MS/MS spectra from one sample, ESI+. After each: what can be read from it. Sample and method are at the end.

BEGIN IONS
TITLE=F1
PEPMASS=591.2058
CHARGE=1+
69.0696 5 C5H9+
149.0231 100 C8H5O3+
193.0492 40 C10H9O4+
217.0855 36 C13H13O3+
255.0860 7 C12H15O6+
261.1111 7 C15H17O4+
269.0654 11 C12H13O7+
323.1484 9 C17H23O6+
337.1286 6
341.0647 16 C18H13O7+
359.0757 5 C18H15O8+
383.1119 9 C21H19O7+
385.0906 7 C20H17O8+
401.1242 4
427.1382 6 C23H23O8+
519.3133 6
END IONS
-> C29H35O13+; most likely C29H34O13 as [M+H]+. No structure assigned. RT = 913 s

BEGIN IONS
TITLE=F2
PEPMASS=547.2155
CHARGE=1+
149.0230 100 C8H5O3+
189.0541 12 C11H9O3+
207.0287 4 C10H7O5+
207.0647 48 C11H11O4+
323.1482 14 C17H23O6+
355.0800 9 C19H15O7+
547.2130 5 C28H35O11+ (precursor)
END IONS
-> Ion formula probably C28H35O11+. RT = 917 s

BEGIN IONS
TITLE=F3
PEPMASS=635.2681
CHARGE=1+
149.0230 100 C8H5O3+
189.0542 43 C11H9O3+
193.0491 38 C10H9O4+
207.0647 42 C11H11O4+
233.0804 10 C13H13O4+
247.0962 5 C14H15O4+
251.0910 4 C13H15O5+
255.0854 23 C12H15O6+
295.1172 40 C15H19O6+
323.1483 25 C17H23O6+
341.0649 14 C18H13O7+
355.0809 5 C19H15O7+
359.0756 5 C18H15O8+
385.0908 6 C20H17O8+
443.1351 4
563.3766 12
END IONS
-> C32H43O13+; most likely C32H42O13 as [M+H]+. No structure assigned. This ion alone may not settle the call. RT = 921 s

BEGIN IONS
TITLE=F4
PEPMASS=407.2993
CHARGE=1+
57.0332 100 C3H5O+
59.0489 65 C3H7O+
75.0434 9 C3H7O2+
81.0695 25 C6H9+
97.0644 19 C6H9O+
99.0800 36 C6H11O+
111.0797 6 C7H11O+
115.0750 62 C6H11O2+
117.0904 13 C6H13O2+
121.0636 6 C8H9O+
133.1002 6 C10H13+
147.0790 6
147.1162 6 C11H15+
149.0224 4
157.1221 32 C9H17O2+
163.0374 6
186.2196 7
187.1096 6
191.1052 6 C12H15O2+
193.0478 11
213.1258 5
255.1358 6
269.1139 5
371.2368 6
END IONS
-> Tentatively C=CCOCC(C)OCC(C)OCC(C)OCC(C)OCC(C)OCC(C)O (C21H42O7, [M+H]+). Likely class: Organooxygen compounds. RT = 921 s.
Structure candidates for C21H42O7 [M+H]+, most likely first: C=CCOCC(C)OCC(C)OCC(C)OCC(C)OCC(C)OCC(C)O: 0.53; other: 0.47

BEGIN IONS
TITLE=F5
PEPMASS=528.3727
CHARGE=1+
73.0645 84 C4H9O+
87.0438 13 C4H7O2+
145.0858 100 C7H13O3+
149.0228 4 C8H5O3+
END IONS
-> C25H54NO10+; most likely C25H50O10 as [M+NH4]+. No structure assigned. RT = 929 s

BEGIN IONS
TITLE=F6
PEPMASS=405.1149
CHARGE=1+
73.0647 11 C4H9O+
107.0850 3 C8H11+
119.0844 4 C9H11+
121.1007 2 C9H13+
133.1013 11 C10H13+
135.0797 5 C9H11O+
143.0853 3 C11H11+
145.0849 6 C7H13O3+
147.0792 4 C10H11O+
149.0230 10 C8H5O3+
149.0951 3 C10H13O+
157.1005 4 C12H13+
159.1159 2 C12H15+
161.0947 4
167.0677 21 C7H12NaO3+
171.0800 3 C12H11O+
173.0951 3 C12H13O+
185.1310 3 C14H17+
197.1312 3 C15H17+
199.1104 4 C14H15O+
203.0696 6 C12H11O3+
209.1320 3 C16H17+
223.1473 3
234.1600 3
261.0362 5 C11H10NaO6+
267.1357 4
281.1512 3
405.1142 100 C18H22NaO9+ (precursor)
END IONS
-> Ion formula probably C18H22NaO9+. RT = 930 s

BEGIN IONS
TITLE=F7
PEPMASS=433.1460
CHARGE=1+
69.0698 1 C5H9+
73.0644 4 C4H9O+
95.0855 1 C7H11+
97.0646 1 C6H9O+
109.1013 1 C8H13+
119.0855 1 C9H11+
121.0646 1 C8H9O+
121.1015 1 C9H13+
123.0799 1 C8H11O+
135.0807 1 C9H11O+
135.1164 1 C10H15+
143.0701 3 C7H11O3+
145.0865 2 C7H13O3+
145.1002 1 C11H13+
147.0800 1 C10H11O+
149.0225 3 C8H5O3+
159.1172 1 C12H15+
161.1329 1 C12H17+
167.0675 13 C7H12NaO3+
168.0716 1
171.1166 1 C13H15+
225.1279 1
289.0678 14 C13H14NaO6+
290.0735 2
333.0941 19 C15H18NaO7+
334.0981 3
361.1246 1 C17H22NaO7+ loss of C3H4O2
433.1458 100 C20H26NaO9+ (precursor)
END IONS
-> Ion formula probably C20H26NaO9+. RT = 931 s

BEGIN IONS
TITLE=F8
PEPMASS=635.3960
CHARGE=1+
149.0229 4 C8H5O3+
255.0838 5
519.1848 4
563.3749 100 C27H56NaO10+ loss of C3H4O2
564.3788 22
635.3961 52 C30H60NaO12+ (precursor)
END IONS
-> C30H60NaO12+; most likely C30H60O12 as [M+Na]+. No structure assigned. This scan alone may not settle the call. RT = 935 s

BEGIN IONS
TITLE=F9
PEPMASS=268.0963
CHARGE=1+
184.1121 1 C13H14N+ loss of C3O3
212.1070 14 C14H14NO+ loss of C2O2
213.1104 2
227.1186 1
240.1018 3 C15H14NO2+ loss of CO
268.0968 100 C16H14NO3+ (precursor)
END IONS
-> Ion formula C16H14NO3+; adduct and structure open. Likely class: Coumarins and derivatives. RT = 935 s.
Structure candidates for C16H15NO4 [M+H-H2O]+, most likely first: Coumarin 343, O=C(O)c1cc2cc3c4c(c2oc1=O)CCCN4CCC3: 0.30; other: 0.70

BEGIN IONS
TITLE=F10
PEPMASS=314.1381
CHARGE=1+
268.0966 56 C16H14NO3+ loss of C2H6O
269.0999 6
286.1071 100 C16H16NO4+ loss of C2H4
287.1103 10
END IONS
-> [M+H]+ of C18H19NO4, probably Coumarin 314, CCOC(=O)c1cc2cc3c4c(c2oc1=O)CCCN4CCC3. Likely class: Coumarins and derivatives. RT = 936 s.
Structure candidates for C18H19NO4 [M+H]+, most likely first: Coumarin 314, CCOC(=O)c1cc2cc3c4c(c2oc1=O)CCCN4CCC3: 0.86; other: 0.14

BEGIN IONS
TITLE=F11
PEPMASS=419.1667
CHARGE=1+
69.0695 17 C5H9+
99.0073 3 C4H3O3+
149.0230 59 C8H5O3+
150.0263 3
167.0336 3 C8H7O4+
167.0675 6 C7H12NaO3+
217.0854 22 C13H13O3+
235.0959 8 C13H15O4+
303.0831 8 C14H16NaO6+
333.0934 4 C15H18NaO7+ loss of C5H10O
419.1666 100 C20H28NaO8+ (precursor)
END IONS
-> C20H28NaO8+; most likely C20H28O8 as [M+Na]+. No structure assigned. RT = 946 s

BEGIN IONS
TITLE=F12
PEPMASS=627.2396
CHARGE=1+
149.0222 5 C8H5O3+
193.0479 3
207.0634 4
277.0677 19 C12H14NaO6+
373.1587 3
375.1409 22 C18H24NaO7+
376.1426 4
541.1655 23 C26H30NaO11+ loss of C5H10O
542.1661 5
555.1807 3 C27H32NaO11+ loss of C4H8O
627.2392 100 C31H40NaO12+ (precursor)
END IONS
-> C31H40NaO12+; most likely C31H40O12 as [M+Na]+. No structure assigned. RT = 952 s

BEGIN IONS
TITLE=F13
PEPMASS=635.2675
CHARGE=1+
149.0231 100 C8H5O3+
189.0544 42 C11H9O3+
193.0492 37 C10H9O4+
207.0648 29 C11H11O4+
233.0806 6 C13H13O4+
247.0953 5 C14H15O4+
255.0847 38
295.1171 36 C15H19O6+
305.0984 5
323.1483 26 C17H23O6+
341.0648 16 C18H13O7+
353.1550 7
355.0820 4
385.0915 7 C20H17O8+
403.0984 4
403.1735 5 C22H27O7+
421.1895 4 C15H33O13+
443.1362 4
519.1924 6
563.3743 5
END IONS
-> C32H43O13+; most likely C32H42O13 as [M+H]+. No structure assigned. This ion alone may not settle the call. RT = 954 s

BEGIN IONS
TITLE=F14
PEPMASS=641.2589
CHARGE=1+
375.1394 4
509.2135 4
553.2443 26 C32H33N4O5+ loss of C3H4O3
566.2076 4
569.1907 4 C32H29N2O8+ loss of C3H8N2
579.2527 4
581.2380 100 C33H33N4O6+ loss of C2H4O2
582.2438 17
626.2337 4
641.2585 71 C35H37N4O8+ (precursor)
END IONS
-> C35H37N4O8+; most likely C35H36N4O8 as [M+H]+. No structure assigned. Likely class: Tetrapyrroles and derivatives. RT = 970 s

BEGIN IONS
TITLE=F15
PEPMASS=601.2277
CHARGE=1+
149.0232 21 C8H5O3+
189.0549 5 C11H9O3+
193.0489 6 C10H9O4+
341.0662 5
469.1842 5
484.2087 6
495.2384 14 C30H31N4O3+
513.2487 21 C30H33N4O4+ loss of C2O4
521.2176 30
539.2281 12 C31H31N4O5+ loss of CH2O3
557.2384 100 C31H33N4O6+ loss of CO2
END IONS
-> C32H33N4O8+; most likely C32H32N4O8 as [M+H]+. No structure assigned. This scan alone may not settle the call. RT = 971 s

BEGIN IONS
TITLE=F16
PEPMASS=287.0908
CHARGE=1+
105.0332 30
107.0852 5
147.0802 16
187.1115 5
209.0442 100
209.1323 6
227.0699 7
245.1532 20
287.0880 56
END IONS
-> Precursor loses C6H6 to 209.0442. Tentative formulas, best first: C16H15O5+ (66% of fragment height). The first would be C16H14O5 as [M+H]+. Assuming C16H15O5+: fragments: 227.0699 C14H11O3+, 209.0442 C10H9O5+, 187.1115 C13H15O+, 147.0802 C10H11O+, 107.0852 C8H11+, 105.0332 C7H5O+. RT = 975 s

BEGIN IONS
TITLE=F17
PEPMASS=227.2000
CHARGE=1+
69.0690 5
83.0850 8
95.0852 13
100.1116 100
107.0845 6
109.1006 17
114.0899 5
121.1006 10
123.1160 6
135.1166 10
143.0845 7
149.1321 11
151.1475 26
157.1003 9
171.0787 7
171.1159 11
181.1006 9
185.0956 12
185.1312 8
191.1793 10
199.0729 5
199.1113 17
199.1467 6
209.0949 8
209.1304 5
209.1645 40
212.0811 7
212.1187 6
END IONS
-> C14H27O2+; most likely C14H26O2 as [M+H]+. No structure assigned. RT = 976 s

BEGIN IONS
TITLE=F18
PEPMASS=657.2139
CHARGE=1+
99.0072 5 C4H3O3+
100.8921 8
112.8702 5
125.8574 4
149.0233 25 C8H5O3+
171.9626 5
189.0533 8 C11H9O3+
189.2180 5
193.0485 9 C10H9O4+
196.9811 4
207.0649 7 C11H11O4+
213.1296 5
214.8266 7
218.9063 5
277.0680 18 C12H14NaO6+
288.1210 5
294.0411 4
305.0628 57 C13H14NaO7+
327.8950 7
375.1393 30 C18H24NaO7+
403.1359 50 C19H24NaO8+
433.9508 4
541.1284 100 C25H26NaO12+
542.1265 5
657.2130 51 C31H38NaO14+ (precursor)
END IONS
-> C31H38NaO14+; most likely C31H38O14 as [M+Na]+. No structure assigned. RT = 977 s

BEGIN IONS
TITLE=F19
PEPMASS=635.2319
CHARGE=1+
59.0491 7 C3H7O+
90.1076 4
117.0542 31 C5H9O3+
132.9643 7
133.0286 6 C8H5O2+
149.0230 100 C8H5O3+
163.0388 83 C9H7O3+
189.0542 53 C11H9O3+
193.0493 60 C10H9O4+
207.0642 23 C11H11O4+
227.0517 5
233.0800 9 C13H13O4+
255.0852 18 C12H15O6+
283.0807 14 C13H15O7+
290.1745 6
295.1171 37 C15H19O6+
309.0967 18 C15H17O7+
323.1114 24 C16H19O7+
324.8008 5
330.1244 4
341.0648 28 C18H13O7+
355.0813 7 C19H15O7+
381.1657 4
385.0896 9 C20H17O8+
394.1906 4
431.1584 4
443.1335 9 C23H23O9+
563.3793 23
END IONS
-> Ion formula probably C31H39O14+. RT = 980 s

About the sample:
Source given for the study: environmental samples
Mass spectrometer: Q Exactive
Preparation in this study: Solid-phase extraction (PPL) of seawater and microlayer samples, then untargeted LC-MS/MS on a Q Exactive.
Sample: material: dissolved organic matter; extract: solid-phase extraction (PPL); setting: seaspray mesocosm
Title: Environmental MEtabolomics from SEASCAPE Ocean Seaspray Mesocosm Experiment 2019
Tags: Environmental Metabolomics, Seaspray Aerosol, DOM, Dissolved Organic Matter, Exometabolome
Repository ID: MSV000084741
